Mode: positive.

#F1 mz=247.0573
(57.070 0.02), (62.982 0.01), (86.060 0.02), (86.096 0.09), (87.100 0.06), (88.076 0.02), (105.070 0.01), (106.086 0.19), (133.065 0.02), (161.059 0.02), (187.073 0.01), (191.070 0.03), (203.067 1.00) C10H12NaO3+ loss of CO2, (204.071 0.05), (205.083 0.07), (206.087 0.02), (219.065 0.02), (227.023 0.01), (229.049 0.01), (247.058 0.18) precursor
Assignment: Tentative composition C11H12NaO5+. Estimated probability 0.66. Elutes at 158 s.

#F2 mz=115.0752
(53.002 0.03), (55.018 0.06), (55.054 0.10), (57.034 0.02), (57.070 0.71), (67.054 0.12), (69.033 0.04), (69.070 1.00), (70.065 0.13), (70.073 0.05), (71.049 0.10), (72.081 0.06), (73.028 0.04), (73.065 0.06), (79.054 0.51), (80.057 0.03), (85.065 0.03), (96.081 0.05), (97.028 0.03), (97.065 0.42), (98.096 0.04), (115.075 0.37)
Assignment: Losses from the precursor: H2O to 97.065, 2 H2O to 79.054, CH2O2 to 69.070, C2H4O2 to 55.054. By mass alone: 97.065 C6H9O+, 73.065 C4H9O+, 71.049 C4H7O+, 70.065 C4H8N+, 69.070 C5H9+, 67.054 C5H7+, 57.070 C4H9+, 55.054 C4H7+, 55.018 C3H3O+. No confident formula. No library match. Elutes at 158 s.

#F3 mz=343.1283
(70.065 0.01) C4H8N+, (86.096 0.09) C5H12N+, (87.099 0.01), (116.070 0.06) C5H10NO2+, (137.059 0.01) C8H9O2+, (197.081 0.01) C10H13O4+ loss of C8H6N2O, (199.180 0.05), (200.184 0.01), (213.066 0.06), (227.175 0.02), (241.061 0.01) C13H9N2O3+ loss of C5H10O2, (269.056 0.02) C14H9N2O4+ loss of C4H10O, (325.118 0.04) C18H17N2O4+ loss of H2O, (326.123 0.01), (343.128 1.00) precursor
Assignment: Ion C18H19N2O5+, likely [M+H]+ of C18H18N2O5; structure open. This scan alone may not settle the call. Estimated probability 0.71. Elutes at 159 s.

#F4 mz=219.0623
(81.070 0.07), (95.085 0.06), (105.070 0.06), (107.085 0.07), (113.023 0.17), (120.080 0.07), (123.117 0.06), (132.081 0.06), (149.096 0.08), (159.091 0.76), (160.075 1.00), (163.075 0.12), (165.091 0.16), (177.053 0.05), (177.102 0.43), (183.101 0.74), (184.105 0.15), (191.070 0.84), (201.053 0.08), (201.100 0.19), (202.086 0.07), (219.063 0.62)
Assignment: Tentative composition C10H12NaO4+. Some main peaks are unassigned, so the spectrum may be mixed. Elutes at 159 s.

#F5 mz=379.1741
(69.957 0.03), (72.081 0.04), (81.070 0.04), (91.054 0.03), (93.070 0.06) C7H9+, (97.065 0.02), (109.065 0.03), (116.070 0.02), (123.044 0.04), (123.080 0.06) C8H11O+, (125.059 0.06) C7H9O2+, (132.081 0.06), (137.060 0.08) C8H9O2+, (183.101 1.00) C10H15O3+ loss of C10H12O4, (184.097 0.09), (197.080 0.36) C10H13O4+ loss of C10H14O3, (198.084 0.03), (198.112 0.04), (227.022 0.10), (245.033 0.04), (310.013 0.07), (323.117 0.03)
Assignment: Ion C20H27O7+, likely [M+H]+ of C20H26O7; structure open. Estimated probability 0.80. Elutes at 160 s.
Chance of each structure for C20H26O7 [M+H]+: CC(=O)CC1CCCC=CC(=O)OC(CC(C)=O)CCC(=O)C=CC(=O)O1 (in silico) (21%) | something else (79%)

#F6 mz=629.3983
(81.070 0.07) C6H9+, (84.081 0.23) C5H10N+, (102.091 1.00) C5H12NO+, (123.117 0.25) C9H15+, (128.107 0.07) C7H14NO+, (145.049 0.05) C6H9O4+, (166.159 0.06) C11H20N+, (184.169 0.22) C11H22NO+, (189.076 0.07) C8H13O5+, (202.107 0.14) C9H16NO4+, (246.133 0.48) C11H20NO5+, (253.038 0.10), (254.040 0.05), (255.042 0.03), (271.049 0.06), (285.180 0.04), (302.197 0.05) C15H28NO5+, (328.211 0.16) C17H30NO5+, (385.269 0.11) C20H37N2O5+, (433.098 0.05), (529.310 0.03), (629.399 0.72) precursor
Assignment: Tentative composition C32H57N2O10+. Estimated probability 0.60. Elutes at 160 s.
Chance of each structure for C32H56N2O10 [M+H]+: CC1(C)CC(OC(=O)CCC(=O)OCCOC(=O)CCC(=O)OC2CC(C)(C)N(CCO)C(C)(C)C2)CC(C)(C)N1CCO (in silico) (14%) | something else (86%)

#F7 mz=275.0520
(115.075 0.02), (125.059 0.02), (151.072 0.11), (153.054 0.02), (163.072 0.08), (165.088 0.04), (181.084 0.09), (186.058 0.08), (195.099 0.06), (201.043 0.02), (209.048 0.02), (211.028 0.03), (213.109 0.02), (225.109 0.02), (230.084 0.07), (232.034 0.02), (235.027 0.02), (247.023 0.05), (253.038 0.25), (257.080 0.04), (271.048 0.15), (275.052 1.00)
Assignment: Composition C12H12NaO6+; not identified further. This scan alone may not settle the call. Elutes at 160 s.

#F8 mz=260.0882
(69.070 0.02), (79.054 0.02), (86.096 0.02), (93.070 0.02), (97.065 0.02), (104.070 0.03), (115.075 0.03), (125.059 0.02), (128.107 0.02), (153.055 0.02), (158.060 0.05) C10H8NO+ loss of C2H7NaO3, (163.075 0.03), (165.089 0.02), (177.091 0.04) C11H13O2+ loss of CH2NNaO2, (181.085 0.04) C10H13O3+ loss of C2H2NNaO, (203.070 0.02), (205.086 0.04), (217.084 0.02), (219.062 1.00) C10H12NaO4+ loss of C2H3N, (220.066 0.06), (231.064 0.04), (242.085 0.02)
Assignment: Tentative composition C12H15NNaO4+. This scan alone may not settle the call. Estimated probability 0.83. Elutes at 162 s.
Chance of each structure for C12H15NO4 [M+Na]+: Ethopabate, CCOc1cc(NC(C)=O)ccc1C(=O)OC (18%) | something else (82%)

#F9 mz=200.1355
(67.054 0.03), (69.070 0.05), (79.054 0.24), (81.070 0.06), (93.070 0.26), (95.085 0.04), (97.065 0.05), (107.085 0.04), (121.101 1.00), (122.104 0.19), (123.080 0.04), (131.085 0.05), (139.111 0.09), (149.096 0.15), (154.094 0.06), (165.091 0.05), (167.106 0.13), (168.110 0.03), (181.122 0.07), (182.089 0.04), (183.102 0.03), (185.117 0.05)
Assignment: Ion C11H19O3+, likely [M+H]+ of C11H18O3; structure open. The selected precursor is its M+1 isotope peak. Estimated probability 0.89. Elutes at 163 s.

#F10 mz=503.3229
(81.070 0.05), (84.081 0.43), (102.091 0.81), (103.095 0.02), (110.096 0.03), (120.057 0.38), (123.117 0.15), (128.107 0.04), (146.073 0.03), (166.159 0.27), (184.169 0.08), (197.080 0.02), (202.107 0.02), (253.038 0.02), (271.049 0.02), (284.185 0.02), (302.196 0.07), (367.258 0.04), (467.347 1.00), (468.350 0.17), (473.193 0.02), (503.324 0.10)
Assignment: Losses from the precursor: HCl to 467.347. By mass alone: 166.159 C11H20N+, 123.117 C9H15+, 102.091 C5H12NO+, 84.081 C5H10N+, 81.070 C6H9+. No confident formula. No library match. Elutes at 163 s.

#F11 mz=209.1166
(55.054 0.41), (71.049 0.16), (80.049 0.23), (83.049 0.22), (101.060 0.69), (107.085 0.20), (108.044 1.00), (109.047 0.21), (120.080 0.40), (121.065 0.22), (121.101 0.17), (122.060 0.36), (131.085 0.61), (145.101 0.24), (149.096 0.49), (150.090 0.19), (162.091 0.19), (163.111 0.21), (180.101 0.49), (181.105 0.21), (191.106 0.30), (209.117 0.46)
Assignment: Losses from the precursor: H2O to 191.106, CH2O2 to 163.111, C2H4O2 to 149.096, CH2O2 + H2O to 145.101. By mass alone: 163.111 C11H15O+, 149.096 C10H13O+, 145.101 C11H13+, 131.085 C10H11+, 121.101 C9H13+, 121.065 C8H9O+, 107.085 C8H11+, 101.060 C5H9O2+, 83.049 C5H7O+, 71.049 C4H7O+, 55.054 C4H7+. No confident formula. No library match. Elutes at 164 s.

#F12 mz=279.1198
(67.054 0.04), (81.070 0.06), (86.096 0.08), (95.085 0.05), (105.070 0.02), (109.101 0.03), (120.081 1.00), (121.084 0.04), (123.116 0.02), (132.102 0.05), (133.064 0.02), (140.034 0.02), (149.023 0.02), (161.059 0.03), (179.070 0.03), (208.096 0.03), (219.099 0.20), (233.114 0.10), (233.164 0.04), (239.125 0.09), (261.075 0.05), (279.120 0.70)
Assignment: Losses from the precursor: CH2O2 to 233.114, C2H4O2 to 219.099. By mass alone: 132.102 C6H14NO2+, 120.081 C8H10N+, 95.085 C7H11+, 86.096 C5H12N+, 81.070 C6H9+. No confident formula. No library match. Elutes at 164 s.

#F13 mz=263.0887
(67.054 0.06) C5H7+ loss of C7H9NaO5, (81.070 0.12) C6H9+ loss of C6H7NaO5, (95.049 0.05) C6H7O+ loss of C6H9NaO4, (95.085 0.11) C7H11+ loss of C5H5NaO5, (97.028 0.06) C5H5O2+ loss of C7H11NaO3, (109.101 0.08) C8H13+ loss of C4H3NaO5, (123.080 0.14) C8H11O+ loss of C4H5NaO4, (123.117 0.06) C9H15+ loss of C3HNaO5, (124.039 0.14), (133.101 0.05) C10H13+ loss of C2H3NaO5, (138.055 0.06), (147.117 0.05), (166.086 0.05), (185.096 0.05), (192.102 0.05), (193.047 0.38) C8H10NaO4+ loss of C4H6O, (203.106 0.14), (221.079 0.14) C10H14NaO4+ loss of C2H2O, (221.117 0.21), (245.152 0.05), (245.226 0.11), (263.086 1.00) precursor
Assignment: Ion C12H16NaO5+, likely [M+Na]+ of C12H16O5; structure open. This scan alone may not settle the call. Estimated probability 0.82. Elutes at 165 s.

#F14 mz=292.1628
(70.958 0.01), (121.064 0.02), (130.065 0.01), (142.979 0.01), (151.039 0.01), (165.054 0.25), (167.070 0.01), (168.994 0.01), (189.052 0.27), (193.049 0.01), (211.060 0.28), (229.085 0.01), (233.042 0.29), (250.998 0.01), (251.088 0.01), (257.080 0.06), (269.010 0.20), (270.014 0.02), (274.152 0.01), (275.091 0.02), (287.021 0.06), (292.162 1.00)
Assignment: Tentative composition C13H23N3NaO3+. Another ion of the same compound would help confirm this. Elutes at 165 s.

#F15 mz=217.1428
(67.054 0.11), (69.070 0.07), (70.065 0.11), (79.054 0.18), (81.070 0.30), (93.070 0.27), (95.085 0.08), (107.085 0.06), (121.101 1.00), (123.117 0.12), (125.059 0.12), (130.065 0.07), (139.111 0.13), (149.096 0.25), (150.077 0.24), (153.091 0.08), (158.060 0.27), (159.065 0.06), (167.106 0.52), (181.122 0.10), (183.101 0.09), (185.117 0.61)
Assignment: Losses from the precursor: CH4O to 185.117. By mass alone: 139.111 C9H15O+, 130.065 C9H8N+, 123.117 C9H15+, 95.085 C7H11+, 81.070 C6H9+, 70.065 C4H8N+, 69.070 C5H9+, 67.054 C5H7+. No confident formula. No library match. Elutes at 165 s.

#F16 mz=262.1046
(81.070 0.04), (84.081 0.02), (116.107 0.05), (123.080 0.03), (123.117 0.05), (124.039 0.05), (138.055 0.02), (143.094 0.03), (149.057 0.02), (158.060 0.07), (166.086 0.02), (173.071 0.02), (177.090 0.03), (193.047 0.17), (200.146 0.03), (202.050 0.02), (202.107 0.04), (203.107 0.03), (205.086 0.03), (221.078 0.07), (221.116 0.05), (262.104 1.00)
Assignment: By mass alone: 138.055 C7H8NO2+, 124.039 C6H6NO2+, 123.117 C9H15+, 123.080 C8H11O+, 116.107 C6H14NO+, 84.081 C5H10N+, 81.070 C6H9+. Formula candidates: C12H17NNaO4+ (79% of fragment height). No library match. Elutes at 166 s.

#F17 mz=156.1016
(55.054 0.07) C4H7+ loss of C4H7NO2, (58.065 0.11) C3H8N+ loss of C5H6O2, (67.054 0.12) C5H7+ loss of C3H7NO2, (69.070 0.19) C5H9+ loss of C3H5NO2, (81.070 0.14) C6H9+ loss of C2H5NO2, (83.085 0.21) C6H11+ loss of C2H3NO2, (86.096 0.22) C5H12N+ loss of C3H2O2, (93.070 0.09) C7H9+ loss of CH5NO2, (95.013 0.13), (95.049 0.15) C6H7O+ loss of C2H7NO, (95.085 0.08) C7H11+ loss of CH3NO2, (97.028 0.14) C5H5O2+ loss of C3H9N, (97.065 0.13) C6H9O+ loss of C2H5NO, (109.028 0.08), (109.101 0.08), (111.080 0.12) C7H11O+ loss of CH3NO, (121.101 0.09), (128.107 1.00) C7H14NO+ loss of CO, (139.039 0.09), (139.075 0.07) C8H11O2+ loss of NH3, (139.111 0.12), (156.102 0.56) precursor
Assignment: [M+H]+ of C8H13NO2; a weak lead is Bemegride, CCC1(C)CC(=O)NC(=O)C1 or something close to it. Estimated probability 0.56. Elutes at 167 s.
Chance of each structure for C8H13NO2 [M+H]+: Bemegride, CCC1(C)CC(=O)NC(=O)C1 (36%) | 3,3-diethylpyrrolidine-2,5-dione, CCC1(CC)CC(=O)NC1=O (5%) | something else (59%)

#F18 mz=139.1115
(55.018 0.07) C3H3O+ loss of C6H12, (55.054 0.07) C4H7+ loss of C5H8O, (65.039 0.07) C5H5+ loss of C4H10O, (67.054 0.09) C5H7+ loss of C4H8O, (69.070 0.12) C5H9+ loss of C4H6O, (79.054 0.20) C6H7+ loss of C3H8O, (81.070 0.73) C6H9+ loss of C3H6O, (83.049 0.31) C5H7O+ loss of C4H8, (93.033 0.07), (93.070 0.49) C7H9+ loss of C2H6O, (95.013 0.06), (95.049 0.09) C6H7O+ loss of C3H8, (95.085 0.22) C7H11+ loss of C2H4O, (97.028 0.07), (97.065 0.34) C6H9O+ loss of C3H6, (111.044 0.14), (111.080 0.08) C7H11O+ loss of C2H4, (121.028 0.74), (121.047 0.12), (121.065 0.06), (121.101 0.42) C9H13+ loss of H2O, (139.111 1.00) precursor
Assignment: Ion C9H15O+, likely [M+H]+ of C9H14O; structure open. Estimated probability 0.91. Elutes at 167 s.

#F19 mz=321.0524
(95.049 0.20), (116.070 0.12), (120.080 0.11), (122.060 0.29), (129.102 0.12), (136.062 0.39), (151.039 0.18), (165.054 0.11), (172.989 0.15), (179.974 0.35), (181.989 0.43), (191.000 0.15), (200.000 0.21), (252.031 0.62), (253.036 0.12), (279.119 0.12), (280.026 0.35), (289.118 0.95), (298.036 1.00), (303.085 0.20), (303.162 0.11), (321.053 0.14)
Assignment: Reads as iron adduct ion (FeC13H17N2O4+). Estimated probability 0.72. Elutes at 167 s.

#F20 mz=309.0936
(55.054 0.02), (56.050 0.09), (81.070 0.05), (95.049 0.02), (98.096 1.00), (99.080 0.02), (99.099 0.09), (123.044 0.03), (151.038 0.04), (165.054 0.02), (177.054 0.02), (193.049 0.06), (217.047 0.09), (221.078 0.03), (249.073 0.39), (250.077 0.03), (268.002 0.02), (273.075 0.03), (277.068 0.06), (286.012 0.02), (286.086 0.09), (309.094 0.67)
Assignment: Ion C13H18NaO7+, likely [M+Na]+ of C13H18O7; structure open. Elutes at 167 s.

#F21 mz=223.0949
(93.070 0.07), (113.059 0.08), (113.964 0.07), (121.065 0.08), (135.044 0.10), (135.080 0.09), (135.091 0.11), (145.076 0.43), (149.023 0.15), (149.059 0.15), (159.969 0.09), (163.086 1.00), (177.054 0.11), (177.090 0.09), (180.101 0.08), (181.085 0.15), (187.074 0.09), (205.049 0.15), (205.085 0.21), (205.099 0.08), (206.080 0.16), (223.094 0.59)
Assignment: Losses from the precursor: H2O to 205.085, C2H2O to 181.085, C2H6O to 177.054. By mass alone: 145.076 C9H9N2+, 135.080 C9H11O+, 121.065 C8H9O+, 113.059 C6H9O2+, 93.070 C7H9+. No confident formula. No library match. Elutes at 169 s.

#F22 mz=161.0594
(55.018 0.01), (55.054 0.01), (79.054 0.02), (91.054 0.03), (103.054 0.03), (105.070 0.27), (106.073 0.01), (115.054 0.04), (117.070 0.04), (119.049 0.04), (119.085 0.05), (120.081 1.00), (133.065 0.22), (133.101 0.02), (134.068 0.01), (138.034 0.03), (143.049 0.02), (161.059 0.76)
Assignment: Losses from the precursor: CO to 133.065. By mass alone: 105.070 C8H9+. No confident formula. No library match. Elutes at 171 s.

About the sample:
Acquired on: Q Exactive
Run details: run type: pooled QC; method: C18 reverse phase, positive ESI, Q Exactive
Dataset: Chemical and Genetic Fungal Diversity
Accession: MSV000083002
